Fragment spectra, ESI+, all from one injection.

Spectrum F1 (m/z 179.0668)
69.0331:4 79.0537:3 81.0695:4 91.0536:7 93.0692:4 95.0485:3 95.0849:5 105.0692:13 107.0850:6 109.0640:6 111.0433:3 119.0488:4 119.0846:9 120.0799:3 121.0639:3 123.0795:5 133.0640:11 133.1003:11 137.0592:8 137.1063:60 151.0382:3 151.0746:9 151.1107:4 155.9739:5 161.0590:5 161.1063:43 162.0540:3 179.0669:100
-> Composition C8H12NaO3+; not identified further. Another ion of the same compound would help confirm this. tR 3.8 min.

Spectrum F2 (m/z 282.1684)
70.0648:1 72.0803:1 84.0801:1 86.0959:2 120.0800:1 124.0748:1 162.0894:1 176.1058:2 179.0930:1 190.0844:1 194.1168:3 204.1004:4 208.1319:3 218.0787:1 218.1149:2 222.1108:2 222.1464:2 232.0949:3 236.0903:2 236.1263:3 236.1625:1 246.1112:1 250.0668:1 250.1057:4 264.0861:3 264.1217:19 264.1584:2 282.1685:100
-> Likely formula C15H23NO4 ([M+H]+, ion C15H24NO4+). tR 3.8 min.

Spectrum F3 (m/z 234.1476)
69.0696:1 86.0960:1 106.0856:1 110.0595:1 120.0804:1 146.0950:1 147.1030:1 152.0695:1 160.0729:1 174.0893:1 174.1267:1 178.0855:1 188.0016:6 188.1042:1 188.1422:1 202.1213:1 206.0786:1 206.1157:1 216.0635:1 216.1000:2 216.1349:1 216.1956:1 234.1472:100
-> Best ion formula, uncertain: C14H20NO2+. A better scan would help confirm this. tR 3.9 min.

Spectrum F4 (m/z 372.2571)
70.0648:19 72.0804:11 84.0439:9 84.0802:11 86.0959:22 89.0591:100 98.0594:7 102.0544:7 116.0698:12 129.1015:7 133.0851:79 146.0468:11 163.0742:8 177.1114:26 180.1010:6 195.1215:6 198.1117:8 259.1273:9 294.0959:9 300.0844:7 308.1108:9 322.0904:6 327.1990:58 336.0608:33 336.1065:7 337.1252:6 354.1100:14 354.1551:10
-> Best ion formula, uncertain: C16H38NO8+. A better scan would help confirm this. (p = 0.78). tR 3.8 min.
Annotated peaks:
327.1990: C14H31O8+ (loss of C2H7N)
198.1117: C10H16NO3+ (loss of C6H22O5)
195.1215: C8H19O5+ (loss of C8H19NO3)
180.1010: C10H14NO2+ (loss of C6H24O6)
177.1114: C8H17O4+ (loss of C8H21NO4)
163.0742: C10H11O2+
133.0851: C6H13O3+
89.0591: C4H9O2+

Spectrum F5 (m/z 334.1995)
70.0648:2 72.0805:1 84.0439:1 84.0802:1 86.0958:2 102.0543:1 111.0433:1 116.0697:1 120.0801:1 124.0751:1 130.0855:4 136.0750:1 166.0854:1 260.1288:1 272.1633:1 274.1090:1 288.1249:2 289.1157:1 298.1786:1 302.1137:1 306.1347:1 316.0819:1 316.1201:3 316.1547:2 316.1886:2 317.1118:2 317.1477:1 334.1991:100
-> Best ion formula, uncertain: C19H28NO4+. A better scan would help confirm this. (p = 0.87). tR 4.0 min.
Annotated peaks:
334.1991: C19H28NO4+ (precursor)
316.1886: C19H26NO3+ (loss of H2O)
298.1786: C19H24NO2+ (loss of 2 H2O)
272.1633: C17H22NO2+ (loss of C2H6O2)
260.1288: C15H18NO3+ (loss of C4H10O)
166.0854: C9H12NO2+ (loss of C10H16O2)
136.0750: C8H10NO+ (loss of C11H18O3)
130.0855: C6H12NO2+
124.0751: C7H10NO+
120.0801: C8H10N+
116.0697: C5H10NO2+
111.0433: C6H7O2+
102.0543: C4H8NO2+
86.0958: C5H12N+
84.0802: C5H10N+
84.0439: C4H6NO+
72.0805: C4H10N+
70.0648: C4H8N+

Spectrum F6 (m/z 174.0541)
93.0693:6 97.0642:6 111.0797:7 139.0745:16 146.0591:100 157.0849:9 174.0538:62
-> [M+H]+ of C10H7NO2; a weak lead is 2-quinolinecarboxylic acid, O=C(O)c1ccc2ccccc2n1 or something close to it. (p = 0.51). tR 3.8 min.
Annotated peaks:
174.0538: C10H8NO2+ (precursor)
146.0591: C9H8NO+ (loss of CO)
Structure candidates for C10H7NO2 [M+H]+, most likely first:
2-quinolinecarboxylic acid, O=C(O)c1ccc2ccccc2n1, p=0.23
not listed, p=0.77

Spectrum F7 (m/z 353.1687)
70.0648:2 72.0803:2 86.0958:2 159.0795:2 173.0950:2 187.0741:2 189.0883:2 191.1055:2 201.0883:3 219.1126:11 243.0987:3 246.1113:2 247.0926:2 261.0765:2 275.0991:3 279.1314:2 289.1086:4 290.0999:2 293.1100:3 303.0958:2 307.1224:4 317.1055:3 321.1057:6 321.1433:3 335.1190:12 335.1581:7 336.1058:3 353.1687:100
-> Best ion formula, uncertain: C17H25N2O6+. Another ion of the same compound would help confirm this. (p = 0.58). tR 3.8 min.
Annotated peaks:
353.1687: C17H25N2O6+ (precursor)
335.1581: C17H23N2O5+ (loss of H2O)
321.1433: C16H21N2O5+ (loss of CH4O)
290.0999: C15H16NO5+ (loss of C2H9NO)
279.1314: C14H19N2O4+ (loss of C3H6O2)
261.0765: C14H13O5+ (loss of C3H12N2O)
247.0926: C9H15N2O6+ (loss of C8H10)
246.1113: C14H16NO3+ (loss of C3H9NO3)
219.1126: C12H15N2O2+ (loss of C5H10O4)
191.1055: C12H15O2+ (loss of C5H10N2O4)
187.0741: C12H11O2+ (loss of C5H14N2O4)
173.0950: C12H13O+ (loss of C5H12N2O5)
159.0795: C11H11O+ (loss of C6H14N2O5)
86.0958: C5H12N+
72.0803: C4H10N+
70.0648: C4H8N+

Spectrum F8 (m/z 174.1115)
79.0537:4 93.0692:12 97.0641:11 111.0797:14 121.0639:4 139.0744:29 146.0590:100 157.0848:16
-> Likely formula C8H12O3 ([M+NH4]+, ion C8H16NO3+). tR 3.8 min.

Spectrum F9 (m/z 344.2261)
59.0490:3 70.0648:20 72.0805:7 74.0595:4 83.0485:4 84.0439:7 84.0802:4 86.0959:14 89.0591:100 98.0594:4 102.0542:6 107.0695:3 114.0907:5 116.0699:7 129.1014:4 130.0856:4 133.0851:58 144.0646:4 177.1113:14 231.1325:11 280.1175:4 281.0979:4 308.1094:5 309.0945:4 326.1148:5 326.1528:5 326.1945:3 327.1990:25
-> [M+NH4]+ of C14H30O8, probably heptaethylene glycol, OCCOCCOCCOCCOCCOCCOCCO. Likely class: Organooxygen compounds. (p = 0.81). tR 3.9 min.
Annotated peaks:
327.1990: C14H31O8+ (loss of NH3)
177.1113: C8H17O4+ (loss of C6H17NO4)
133.0851: C6H13O3+
89.0591: C4H9O2+
Structure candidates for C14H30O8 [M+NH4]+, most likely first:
heptaethylene glycol, OCCOCCOCCOCCOCCOCCOCCO, p=0.81
not listed, p=0.19

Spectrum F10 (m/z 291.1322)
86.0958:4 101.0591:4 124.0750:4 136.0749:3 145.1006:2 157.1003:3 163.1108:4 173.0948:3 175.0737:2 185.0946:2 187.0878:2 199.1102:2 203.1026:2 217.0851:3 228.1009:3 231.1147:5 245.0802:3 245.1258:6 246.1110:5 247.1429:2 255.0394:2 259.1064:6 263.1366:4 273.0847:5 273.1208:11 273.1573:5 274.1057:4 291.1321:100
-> Composition C15H19N2O4+; not identified further. A better scan would help confirm this. (p = 0.91). tR 3.9 min.
Annotated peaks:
291.1321: C15H19N2O4+ (precursor)
274.1057: C15H16NO4+ (loss of NH3)
273.1208: C15H17N2O3+ (loss of H2O)
263.1366: C14H19N2O3+ (loss of CO)
259.1064: C14H15N2O3+ (loss of CH4O)
247.1429: C14H19N2O2+ (loss of CO2)
246.1110: C14H16NO3+ (loss of CH3NO)
245.0802: C14H13O4+ (loss of CH6N2)
228.1009: C14H14NO2+ (loss of CH5NO2)
217.0851: C13H13O3+ (loss of C2H6N2O)
203.1026: C8H15N2O4+ (loss of C7H4)
199.1102: C14H15O+ (loss of CH4N2O3)
185.0946: C13H13O+ (loss of C2H6N2O3)
173.0948: C12H13O+ (loss of C3H6N2O3)
163.1108: C11H15O+ (loss of C4H4N2O3)
157.1003: C12H13+ (loss of C3H6N2O4)
145.1006: C11H13+ (loss of C4H6N2O4)
136.0749: C8H10NO+ (loss of C7H9NO3)
124.0750: C7H10NO+ (loss of C8H9NO3)
101.0591: C5H9O2+ (loss of C10H10N2O2)
86.0958: C5H12N+

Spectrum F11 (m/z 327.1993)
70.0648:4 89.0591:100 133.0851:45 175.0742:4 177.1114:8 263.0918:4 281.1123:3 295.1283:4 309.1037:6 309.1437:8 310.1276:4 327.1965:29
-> [M+H]+ of C14H30O8; a weak lead is heptaethylene glycol, OCCOCCOCCOCCOCCOCCOCCO or something close to it. (p = 0.68). tR 3.9 min.
Annotated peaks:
177.1114: C8H17O4+ (loss of C6H14O4)
133.0851: C6H13O3+ (loss of C8H18O5)
89.0591: C4H9O2+
Structure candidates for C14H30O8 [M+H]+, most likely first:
heptaethylene glycol, OCCOCCOCCOCCOCCOCCOCCO, p=0.13
not listed, p=0.87

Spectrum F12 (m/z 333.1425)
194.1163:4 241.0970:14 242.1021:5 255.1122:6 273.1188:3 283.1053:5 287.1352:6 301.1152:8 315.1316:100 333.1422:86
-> Likely formula C17H20N2O5 ([M+H]+, ion C17H21N2O5+). (p = 0.90). tR 3.8 min.
Annotated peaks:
333.1422: C17H21N2O5+ (precursor)
315.1316: C17H19N2O4+ (loss of H2O)
283.1053: C16H15N2O3+ (loss of CH6O2)
255.1122: C15H15N2O2+ (loss of C2H6O3)
241.0970: C14H13N2O2+ (loss of C3H8O3)
194.1163: C11H16NO2+ (loss of C6H5NO3)

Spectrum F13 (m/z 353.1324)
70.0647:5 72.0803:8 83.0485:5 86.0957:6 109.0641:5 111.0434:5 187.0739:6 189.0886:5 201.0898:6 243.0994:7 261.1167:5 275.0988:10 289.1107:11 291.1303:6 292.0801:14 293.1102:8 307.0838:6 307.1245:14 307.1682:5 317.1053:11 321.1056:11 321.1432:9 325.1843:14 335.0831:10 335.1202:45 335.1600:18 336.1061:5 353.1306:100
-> Neutral losses: NH3 to 336.1061, H2O to 335.1202, CH4O to 321.1056, C2H4O2 to 293.1102. By mass alone: 86.0957 C5H12N+, 72.0803 C4H10N+, 70.0647 C4H8N+. tR 3.7 min.

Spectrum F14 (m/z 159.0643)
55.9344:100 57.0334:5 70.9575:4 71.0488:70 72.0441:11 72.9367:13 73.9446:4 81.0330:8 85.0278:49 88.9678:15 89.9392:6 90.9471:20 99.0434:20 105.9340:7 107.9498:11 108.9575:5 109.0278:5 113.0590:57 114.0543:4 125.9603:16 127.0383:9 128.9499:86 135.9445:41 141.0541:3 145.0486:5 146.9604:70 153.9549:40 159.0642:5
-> Neutral losses: CH2O2 to 113.0590, C2H4O2 to 99.0434. By mass alone: 85.0278 C4H5O2+, 57.0334 C3H5O+. tR 3.7 min.

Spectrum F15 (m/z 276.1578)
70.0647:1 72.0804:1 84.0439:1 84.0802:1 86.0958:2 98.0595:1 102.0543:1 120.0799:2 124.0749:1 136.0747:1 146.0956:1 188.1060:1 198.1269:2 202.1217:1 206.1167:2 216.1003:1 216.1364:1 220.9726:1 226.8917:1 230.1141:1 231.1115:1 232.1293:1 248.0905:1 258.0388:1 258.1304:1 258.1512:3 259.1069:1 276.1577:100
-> Best ion formula, uncertain: C16H22NO3+. A better scan would help confirm this. (p = 0.77). tR 3.7 min.
Annotated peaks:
276.1577: C16H22NO3+ (precursor)
216.1364: C14H18NO+ (loss of C2H4O2)
216.1003: C13H14NO2+ (loss of C3H8O)
206.1167: C12H16NO2+ (loss of C4H6O)
202.1217: C13H16NO+ (loss of C3H6O2)
198.1269: C14H16N+ (loss of C2H6O3)
188.1060: C12H14NO+ (loss of C4H8O2)
146.0956: C10H12N+ (loss of C6H10O3)
136.0747: C8H10NO+ (loss of C8H12O2)
124.0749: C7H10NO+ (loss of C9H12O2)
120.0799: C8H10N+ (loss of C8H12O3)
102.0543: C4H8NO2+ (loss of C12H14O)
98.0595: C5H8NO+ (loss of C11H14O2)
86.0958: C5H12N+ (loss of C11H10O3)
84.0802: C5H10N+ (loss of C11H12O3)
84.0439: C4H6NO+ (loss of C12H16O2)
72.0804: C4H10N+
70.0647: C4H8N+

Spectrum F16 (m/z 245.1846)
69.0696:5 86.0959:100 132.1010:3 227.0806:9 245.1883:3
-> [M+H]+ of C12H24N2O3; a weak lead is H-Leu-Ile-OH, CCC(C)C(NC(=O)C(N)CC(C)C)C(=O)O or something close to it. Likely class: Carboxylic acids and derivatives. (p = 0.51). tR 3.9 min.
Annotated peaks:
86.0959: C5H12N+ (loss of C7H13NO3)
69.0696: C5H9+ (loss of C7H16N2O3)
Structure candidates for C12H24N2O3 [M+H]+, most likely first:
Isoleucylisoleucine, CCC(C)C(N)C(=O)NC(C(=O)O)C(C)CC, p=0.06
Leucylleucine, CC(C)CC(N)C(=O)NC(CC(C)C)C(=O)O, p=0.05
H-Leu-Ile-OH, CCC(C)C(NC(=O)C(N)CC(C)C)C(=O)O, p=0.05
H-Ile-Leu-OH, CCC(C)C(N)C(=O)NC(CC(C)C)C(=O)O, p=0.04
not listed, p=0.80

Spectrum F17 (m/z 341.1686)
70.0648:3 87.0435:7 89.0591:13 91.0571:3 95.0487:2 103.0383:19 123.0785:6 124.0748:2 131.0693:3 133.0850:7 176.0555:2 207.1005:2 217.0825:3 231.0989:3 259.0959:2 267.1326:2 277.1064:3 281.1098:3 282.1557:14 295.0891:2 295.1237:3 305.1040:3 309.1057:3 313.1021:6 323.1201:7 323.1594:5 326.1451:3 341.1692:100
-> By mass alone: 103.0383 C4H7O3+, 89.0591 C4H9O2+, 87.0435 C4H7O2+, 70.0648 C4H8N+. Possible markers: 89.0591 (polyethylene glycol unit). Formula candidates: C16H25N2O6+ (score 0.10, explains 61%). tR 3.9 min.

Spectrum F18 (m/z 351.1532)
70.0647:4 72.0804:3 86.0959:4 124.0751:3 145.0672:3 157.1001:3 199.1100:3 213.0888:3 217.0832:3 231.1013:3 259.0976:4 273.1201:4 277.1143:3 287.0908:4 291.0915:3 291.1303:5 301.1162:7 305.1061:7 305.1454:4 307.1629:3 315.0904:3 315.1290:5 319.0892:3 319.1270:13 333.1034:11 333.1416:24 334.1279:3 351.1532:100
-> Best ion formula, uncertain: C17H23N2O6+. (p = 0.85). tR 3.9 min.
Annotated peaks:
351.1532: C17H23N2O6+ (precursor)
334.1279: C17H20NO6+ (loss of NH3)
333.1416: C17H21N2O5+ (loss of H2O)
319.1270: C16H19N2O5+ (loss of CH4O)
307.1629: C16H23N2O4+ (loss of CO2)
301.1162: C16H17N2O4+ (loss of CH6O2)
287.0908: C16H15O5+ (loss of CH8N2O)
273.1201: C12H19NO6+•
231.1013: C14H15O3+ (loss of C3H8N2O3)
199.1100: C14H15O+ (loss of C3H8N2O5)
157.1001: C12H13+ (loss of C5H10N2O6)
124.0751: C7H10NO+
86.0959: C5H12N+
72.0804: C4H10N+
70.0647: C4H8N+

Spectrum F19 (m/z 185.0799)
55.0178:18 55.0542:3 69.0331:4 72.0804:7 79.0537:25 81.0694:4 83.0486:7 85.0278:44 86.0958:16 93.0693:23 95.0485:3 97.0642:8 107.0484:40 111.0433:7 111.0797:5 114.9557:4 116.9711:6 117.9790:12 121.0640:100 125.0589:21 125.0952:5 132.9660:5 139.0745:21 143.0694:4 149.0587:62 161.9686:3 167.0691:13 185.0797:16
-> Neutral losses: 2 H2O to 149.0587, CH2O2 to 139.0745, C2H4O2 to 125.0589, CH2O2 + H2O to 121.0640. By mass alone: 93.0693 C7H9+, 85.0278 C4H5O2+, 79.0537 C6H7+, 55.0178 C3H3O+. tR 3.7 min.

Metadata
Source given for the study: environmental samples
Study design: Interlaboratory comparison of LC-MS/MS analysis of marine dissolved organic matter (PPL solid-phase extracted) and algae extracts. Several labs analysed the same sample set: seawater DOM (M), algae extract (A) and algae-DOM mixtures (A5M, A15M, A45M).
This injection: method: laboratory 16; material: algae extract 5% in marine DOM; extract: PPL solid-phase extraction
Data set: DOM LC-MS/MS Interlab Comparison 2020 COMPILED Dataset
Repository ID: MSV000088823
